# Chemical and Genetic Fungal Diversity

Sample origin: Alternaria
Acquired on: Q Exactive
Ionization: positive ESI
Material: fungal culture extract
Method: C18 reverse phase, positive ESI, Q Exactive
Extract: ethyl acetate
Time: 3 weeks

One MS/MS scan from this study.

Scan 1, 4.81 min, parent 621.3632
	621.3638 100 precursor
	591.3240 1
	590.3220 8 C29H49KN3O7+
	573.3144 17
	572.3113 88 C29H47KN3O6+
	450.2747 4 C27H36N3O3+
	437.2428 1
	420.2360 3
	419.2326 25
	402.2252 8
	401.2221 56
	399.2061 1
	391.2371 1
	383.2123 1
	377.2223 8
	192.1385 2
	186.1275 1
	176.1433 1
	174.1277 3
	154.0862 20 C8H12NO2+
	126.0914 23 C7H12NO+
	84.0808 6 C5H10N+
Annotation: Best ion formula, uncertain: C30H54KN4O7+. Another ion of the same compound would help confirm this. Confidence 0.55.
